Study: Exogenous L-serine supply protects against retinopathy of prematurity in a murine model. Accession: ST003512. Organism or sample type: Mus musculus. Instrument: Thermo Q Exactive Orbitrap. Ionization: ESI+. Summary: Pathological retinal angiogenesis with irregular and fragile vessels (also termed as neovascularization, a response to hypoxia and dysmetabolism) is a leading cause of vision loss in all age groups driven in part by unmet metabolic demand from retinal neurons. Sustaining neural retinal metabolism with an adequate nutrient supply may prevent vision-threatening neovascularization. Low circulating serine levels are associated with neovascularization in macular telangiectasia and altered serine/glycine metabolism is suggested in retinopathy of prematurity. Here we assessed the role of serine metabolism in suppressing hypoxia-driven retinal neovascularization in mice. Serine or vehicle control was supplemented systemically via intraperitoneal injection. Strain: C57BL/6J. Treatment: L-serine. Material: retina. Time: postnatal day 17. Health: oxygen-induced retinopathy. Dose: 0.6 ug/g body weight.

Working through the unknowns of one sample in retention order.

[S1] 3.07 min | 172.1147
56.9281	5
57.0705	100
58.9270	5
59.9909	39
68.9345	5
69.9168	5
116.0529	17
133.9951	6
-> Ion C9H18NS+, likely [M+H]+ of C9H17NS; structure open. Confidence 0.77.
Assigned peaks: 57.0705 C4H9+ (loss of C5H9NS); 59.9909 CH2NS+ (loss of C8H16); 116.0529 C5H10NS+ (loss of C4H8)
Ranked candidates for C9H17NS [M+H]+: CC1=NC(CC(C)C)SC1C (12%); none of these (88%)

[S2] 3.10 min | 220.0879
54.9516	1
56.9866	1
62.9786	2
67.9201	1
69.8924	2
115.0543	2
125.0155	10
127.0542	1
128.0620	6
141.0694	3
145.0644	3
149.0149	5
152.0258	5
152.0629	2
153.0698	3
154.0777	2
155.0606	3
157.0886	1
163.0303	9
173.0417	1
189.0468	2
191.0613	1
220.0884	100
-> Likely Ketamine, CNC1(c2ccccc2Cl)CCCCC1=O (C13H16ClNO, [M+H-H2O]+). Confidence 0.79.
Assigned peaks: 115.0543 C9H7+ (loss of C4H8ClN); 125.0155 C7H6Cl+ chlorobenzyl; 127.0542 C10H7+ (loss of C3H8ClN); 128.0620 C10H8+•; 141.0694 C11H9+ (loss of C2H6ClN); 149.0149 C9H6Cl+ (loss of C4H9N); 152.0258 C8H7ClN+ (loss of C5H8); 154.0777 C12H10+•; 157.0886 C11H11N+•; 163.0303 C10H8Cl+ (loss of C3H7N); 189.0468 C12H10Cl+ (loss of CH5N); 220.0884 precursor
Ranked candidates for C13H16ClNO [M+H-H2O]+: Ketamine, CNC1(c2ccccc2Cl)CCCCC1=O (79%); 1-(2-chlorophenyl)-2-methyliminocyclohexan-1-ol, CN=C1CCCCC1(O)c1ccccc1Cl (4%); none of these (17%)

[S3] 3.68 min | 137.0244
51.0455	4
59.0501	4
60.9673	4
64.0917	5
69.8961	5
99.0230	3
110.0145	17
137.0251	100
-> Ion formula probably C7H6NS+. What was isolated is the M+1 isotope of that ion.

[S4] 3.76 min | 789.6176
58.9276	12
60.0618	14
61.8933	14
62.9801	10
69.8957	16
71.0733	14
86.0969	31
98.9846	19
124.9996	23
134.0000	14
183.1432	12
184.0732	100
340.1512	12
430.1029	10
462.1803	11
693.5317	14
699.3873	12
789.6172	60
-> Likely the lipid PC 36:1 (C44H86NO8P, [M+H]+). What was isolated is the M+1 isotope of that ion. Confidence 0.89.

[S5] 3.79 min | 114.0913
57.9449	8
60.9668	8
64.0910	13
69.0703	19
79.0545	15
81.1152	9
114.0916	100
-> Composition C6H12NO+; not identified further. This scan alone may not settle the call.

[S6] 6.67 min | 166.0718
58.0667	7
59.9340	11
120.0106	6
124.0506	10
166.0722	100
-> Ion formula probably C6H8N5O+.

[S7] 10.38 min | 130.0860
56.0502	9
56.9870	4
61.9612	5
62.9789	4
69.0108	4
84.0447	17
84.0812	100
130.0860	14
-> Tentatively Pipecolic acid, O=C(O)C1CCCCN1 (C6H11NO2, [M+H]+). Confidence 0.68.
Assigned peaks: 56.0502 C3H6N+ (loss of C3H6O2); 84.0447 C4H6NO+ (loss of C2H6O); 84.0812 C5H10N+ (loss of CH2O2); 130.0860 precursor
Ranked candidates for C6H11NO2 [M+H]+: Pipecolic acid, O=C(O)C1CCCCN1 (68%); none of these (32%)

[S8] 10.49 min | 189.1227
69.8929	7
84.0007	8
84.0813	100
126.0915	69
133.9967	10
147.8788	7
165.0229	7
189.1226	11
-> Ion C8H17N2O3+, likely [M+H]+ of C8H16N2O3; structure open. Confidence 0.70.
Assigned peaks: 84.0813 C5H10N+ (loss of C3H7NO3); 126.0915 C7H12NO+ (loss of CH5NO2); 189.1226 precursor
Ranked candidates for C8H16N2O3 [M+H]+: N-alpha-acetyllysine, CC(=O)NC(CCCCN)C(=O)O (47%); none of these (53%)

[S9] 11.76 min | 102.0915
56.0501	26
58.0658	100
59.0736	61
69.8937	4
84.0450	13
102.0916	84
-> Losses from the precursor: C2H6O to 56.0501.

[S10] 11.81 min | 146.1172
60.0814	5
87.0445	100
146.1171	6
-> Likely Acetylcholine, CC(=O)OCC[N+](C)(C)C (C7H16NO2, [M]+). Confidence 0.71.
Assigned peaks: 60.0814 C3H10N+ protonated trimethylamine; 87.0445 C4H7O2+ (*CCOC(C)=O); 146.1171 precursor
Ranked candidates for C7H16NO2 [M]+: Acetylcholine, CC(=O)OCC[N+](C)(C)C (71%); Deoxycarnitine, C[N+](C)(C)CCCC(=O)O (5%); none of these (24%)

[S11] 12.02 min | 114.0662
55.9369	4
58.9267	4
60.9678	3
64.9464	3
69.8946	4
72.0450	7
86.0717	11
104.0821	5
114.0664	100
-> Ion formula probably C4H8N3O+.

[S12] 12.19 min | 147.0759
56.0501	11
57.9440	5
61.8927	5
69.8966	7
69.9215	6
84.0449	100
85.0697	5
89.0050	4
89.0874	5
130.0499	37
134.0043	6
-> Likely Glutamine, NC(=O)CCC(N)C(=O)O (C5H10N2O3, [M+H]+). Confidence 0.73.
Assigned peaks: 56.0501 C3H6N+ (loss of C2H5NO3); 84.0449 C4H6NO+ (loss of CH5NO2); 130.0499 C5H8NO3+ (loss of NH3)
Ranked candidates for C5H10N2O3 [M+H]+: Glutamine, NC(=O)CCC(N)C(=O)O (73%); [(1R)-1,4-diamino-4-oxobutyl] formate, NC(=O)CCC(N)OC=O (4%); 4-amino-4-formamidobutanoic acid, NC(CCC(=O)O)NC=O (3%); none of these (20%)

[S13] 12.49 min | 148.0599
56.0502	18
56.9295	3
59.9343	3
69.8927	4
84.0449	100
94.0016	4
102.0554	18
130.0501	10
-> [M+H]+ of C5H9NO4; probably glutamic acid, NC(CCC(=O)O)C(=O)O or a near isomer. Likely class: Carboxylic acids and derivatives. Confidence 0.74.
Assigned peaks: 56.0502 C3H6N+ (loss of C2H4O4); 84.0449 C4H6NO+ (loss of CH2O2 + H2O); 102.0554 C4H8NO2+ (loss of CH2O2); 130.0501 C5H8NO3+ (loss of H2O)
Ranked candidates for C5H9NO4 [M+H]+: glutamic acid, NC(CCC(=O)O)C(=O)O (46%); none of these (54%)

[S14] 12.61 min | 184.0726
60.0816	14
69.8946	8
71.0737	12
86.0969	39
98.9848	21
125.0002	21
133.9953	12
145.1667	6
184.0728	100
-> Composition C5H15NO4P+; not identified further. Confidence 1.00.
Assigned peaks: 60.0816 C3H10N+ (loss of C2H5O4P); 86.0969 C5H12N+ (loss of H3PO4); 98.9848 H4O4P+ (loss of C5H11N); 125.0002 C2H6O4P+ (loss of C3H9N); 184.0728 precursor
Ranked candidates for C5H14NO4P [M]+: Phosphocholine, C[N+](C)(C)CCOP(=O)([O-])O (47%); none of these (53%)

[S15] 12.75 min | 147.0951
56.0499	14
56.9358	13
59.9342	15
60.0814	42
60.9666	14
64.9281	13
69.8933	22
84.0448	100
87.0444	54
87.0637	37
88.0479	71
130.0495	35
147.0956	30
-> Not annotated. The spectrum may be mixed.

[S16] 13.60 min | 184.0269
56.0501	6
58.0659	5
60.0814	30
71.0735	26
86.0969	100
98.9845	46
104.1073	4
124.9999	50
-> Not annotated. The spectrum may be mixed.
